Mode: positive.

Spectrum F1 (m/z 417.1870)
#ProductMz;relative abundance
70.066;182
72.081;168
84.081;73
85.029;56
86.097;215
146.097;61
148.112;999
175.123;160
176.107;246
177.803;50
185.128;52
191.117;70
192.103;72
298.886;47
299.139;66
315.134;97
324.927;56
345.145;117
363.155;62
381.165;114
By mass alone: 148.112 C10H14N+, 146.097 C10H12N+, 86.097 C5H12N+, 85.029 C4H5O2+, 84.081 C5H10N+, 72.081 C4H10N+, 70.066 C4H8N+. Commonly read as 86.097 (leucine or isoleucine immonium), 70.066 (proline immonium), though other structures fit. Tentative formulas, best first: C18H29N2O9+ (score 0.38, explains 74%). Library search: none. Observed at 32 s.

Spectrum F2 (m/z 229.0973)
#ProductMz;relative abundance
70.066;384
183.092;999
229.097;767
Tentative composition C13H13N2O2+. Observed at 94 s.
Fragment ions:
m/z 229.097 C13H13N2O2+ precursor
m/z 183.092 C12H11N2+
m/z 70.066 C4H8N+
Structure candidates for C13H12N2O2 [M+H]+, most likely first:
CC1=NC(C(=O)O)Cc2c1[nH]c1ccccc21 (32%)
something else (68%)

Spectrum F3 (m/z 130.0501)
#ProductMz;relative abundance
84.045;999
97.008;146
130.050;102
C5H8NO3+; most likely C5H7NO3 as [M+H]+. No structure assigned. Observed at 130 s.
Fragment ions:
m/z 130.050 C5H8NO3+ precursor
m/z 84.045 C4H6NO+
Structure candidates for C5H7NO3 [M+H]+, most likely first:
Pyroglutamic acid, O=C1CCC(C(=O)O)N1 (27%)
5-hydroxy-2,3-dihydro-1H-pyrrole-2-carboxylic acid, O=C(O)C1CC=C(O)N1 (3%)
4-Oxoproline, O=C1CNC(C(=O)O)C1 (3%)
something else (67%)

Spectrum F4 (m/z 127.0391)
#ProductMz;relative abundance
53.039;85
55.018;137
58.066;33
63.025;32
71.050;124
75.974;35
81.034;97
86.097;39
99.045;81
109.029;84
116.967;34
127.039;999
Neutral losses: H2O to 109.029, CO to 99.045, CH2O2 to 81.034, C2H2O3 to 53.039. By mass alone: 109.029 C6H5O2+, 99.045 C5H7O2+, 81.034 C5H5O+, 71.050 C4H7O+, 55.018 C3H3O+. Formula: undetermined. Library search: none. Observed at 204 s.

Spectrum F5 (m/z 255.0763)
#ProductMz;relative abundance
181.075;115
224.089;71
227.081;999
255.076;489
C14H11N2O3+; most likely C14H10N2O3 as [M+H]+. No structure assigned. Observed at 243 s.
Fragment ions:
m/z 255.076 C14H11N2O3+ precursor
m/z 227.081 C13H11N2O2+
Structure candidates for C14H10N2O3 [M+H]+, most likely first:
6-methyl-5-oxobenzo[c][2,7]naphthyridine-8-carboxylic acid, Cn1c(=O)c2cnccc2c2ccc(C(=O)O)cc21 (22%)
something else (78%)

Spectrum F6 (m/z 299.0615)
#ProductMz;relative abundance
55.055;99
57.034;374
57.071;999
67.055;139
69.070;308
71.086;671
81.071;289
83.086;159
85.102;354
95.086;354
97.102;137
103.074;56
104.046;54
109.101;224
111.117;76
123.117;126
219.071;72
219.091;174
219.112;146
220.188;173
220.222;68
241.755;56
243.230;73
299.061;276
By mass alone: 97.102 C7H13+, 95.086 C7H11+, 85.102 C6H13+, 83.086 C6H11+, 81.071 C6H9+, 71.086 C5H11+, 69.070 C5H9+, 67.055 C5H7+, 57.071 C4H9+, 55.055 C4H7+. Formula: undetermined. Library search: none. Observed at 271 s.

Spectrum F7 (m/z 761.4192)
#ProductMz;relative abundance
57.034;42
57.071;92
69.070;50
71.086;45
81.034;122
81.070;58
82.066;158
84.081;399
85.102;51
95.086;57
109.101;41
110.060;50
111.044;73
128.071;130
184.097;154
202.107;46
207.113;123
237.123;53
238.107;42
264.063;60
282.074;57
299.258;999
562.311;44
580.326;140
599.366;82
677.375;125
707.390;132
Neutral losses: 3 H2O to 707.390. By mass alone: 128.071 C6H10NO2+, 111.044 C6H7O2+, 110.060 C6H8NO+, 95.086 C7H11+, 85.102 C6H13+, 84.081 C5H10N+, 82.066 C5H8N+, 81.070 C6H9+, 81.034 C5H5O+, 57.071 C4H9+. Commonly read as 84.081 (lysine or pipecolate immonium), though other structures fit. Formula: undetermined. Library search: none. Observed at 273 s.

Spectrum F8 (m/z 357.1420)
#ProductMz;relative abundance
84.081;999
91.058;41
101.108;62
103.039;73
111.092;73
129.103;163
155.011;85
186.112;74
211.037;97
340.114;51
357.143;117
Tentative formulas, best first: C17H22N2NaO5+ (score 0.56, explains 82%). If right, neutral C17H22N2O5, [M+Na]+. Under C17H22N2NaO5+: peaks explained: 211.037 C11H8NaO3+, 186.112 C9H16NO3+, 129.103 C6H13N2O+, 111.092 C6H11N2+, 103.039 C4H7O3+, 101.108 C5H13N2+, 84.081 C5H10N+. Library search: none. Observed at 275 s.

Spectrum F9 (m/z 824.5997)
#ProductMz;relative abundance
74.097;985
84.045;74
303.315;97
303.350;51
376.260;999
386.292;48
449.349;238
By mass alone: 84.045 C4H6NO+, 74.097 C4H12N+. Formula: undetermined. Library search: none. Observed at 301 s.

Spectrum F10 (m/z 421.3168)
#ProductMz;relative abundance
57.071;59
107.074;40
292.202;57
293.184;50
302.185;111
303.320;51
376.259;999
Neutral losses: C2H7N to 376.259. By mass alone: 57.071 C4H9+. Tentative formulas, best first: C23H41N4O3+ (score 0.47, explains 59%). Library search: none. Observed at 304 s.

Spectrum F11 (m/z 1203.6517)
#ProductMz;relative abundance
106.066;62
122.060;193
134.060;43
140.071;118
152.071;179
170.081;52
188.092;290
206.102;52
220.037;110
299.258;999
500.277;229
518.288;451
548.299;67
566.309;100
By mass alone: 170.081 C8H12NO3+, 152.071 C8H10NO2+, 140.071 C7H10NO2+, 122.060 C7H8NO+, 106.066 C7H8N+. Formula: undetermined. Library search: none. Observed at 309 s.

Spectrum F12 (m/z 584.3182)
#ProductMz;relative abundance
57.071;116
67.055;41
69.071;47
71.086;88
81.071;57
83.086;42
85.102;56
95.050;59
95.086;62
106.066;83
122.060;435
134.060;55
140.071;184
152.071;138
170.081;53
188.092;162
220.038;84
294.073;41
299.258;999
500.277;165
By mass alone: 152.071 C8H10NO2+, 140.071 C7H10NO2+, 122.060 C7H8NO+, 106.066 C7H8N+, 95.086 C7H11+, 95.050 C6H7O+, 85.102 C6H13+, 81.071 C6H9+, 71.086 C5H11+, 57.071 C4H9+. Tentative formulas, best first: C26H51NO11P+ (score 0.22, explains 100%). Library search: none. Observed at 310 s.

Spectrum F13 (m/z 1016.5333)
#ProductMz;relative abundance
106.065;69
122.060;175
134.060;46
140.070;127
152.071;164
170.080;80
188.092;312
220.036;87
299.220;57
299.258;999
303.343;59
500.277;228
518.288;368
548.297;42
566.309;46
By mass alone: 152.071 C8H10NO2+, 122.060 C7H8NO+, 106.065 C7H8N+. Formula: undetermined. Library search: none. Observed at 311 s.

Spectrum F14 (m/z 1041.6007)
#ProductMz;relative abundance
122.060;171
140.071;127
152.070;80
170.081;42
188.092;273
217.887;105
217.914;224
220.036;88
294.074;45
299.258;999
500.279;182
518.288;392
By mass alone: 152.070 C8H10NO2+, 140.071 C7H10NO2+, 122.060 C7H8NO+. Formula: undetermined. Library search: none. Observed at 313 s.

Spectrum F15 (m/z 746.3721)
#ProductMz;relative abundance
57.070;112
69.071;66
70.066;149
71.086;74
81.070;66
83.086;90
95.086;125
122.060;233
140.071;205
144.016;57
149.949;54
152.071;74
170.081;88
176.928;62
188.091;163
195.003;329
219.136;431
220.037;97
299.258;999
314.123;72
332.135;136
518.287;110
By mass alone: 170.081 C8H12NO3+, 152.071 C8H10NO2+, 140.071 C7H10NO2+, 122.060 C7H8NO+, 95.086 C7H11+, 83.086 C6H11+, 81.070 C6H9+, 71.086 C5H11+, 70.066 C4H8N+, 69.071 C5H9+, 57.070 C4H9+. Formula: undetermined. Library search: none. Observed at 350 s.

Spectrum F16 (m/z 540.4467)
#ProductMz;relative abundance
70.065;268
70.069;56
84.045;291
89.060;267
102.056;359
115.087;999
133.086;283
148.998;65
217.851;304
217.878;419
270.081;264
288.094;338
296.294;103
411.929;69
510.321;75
Composition C28H62NO8+; not identified further. A better scan would help confirm this. Observed at 352 s.

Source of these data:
Organisms in the study include: Botrytis cinerea, Bacillus subtilis
Mass spectrometer: Q Exactive HF
Preparation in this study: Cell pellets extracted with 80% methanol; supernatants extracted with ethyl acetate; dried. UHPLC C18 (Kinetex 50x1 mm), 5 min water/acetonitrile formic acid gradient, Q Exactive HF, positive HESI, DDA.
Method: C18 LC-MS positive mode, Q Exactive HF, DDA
Data set: Botrytis-Bacillus - Interaction
Tags: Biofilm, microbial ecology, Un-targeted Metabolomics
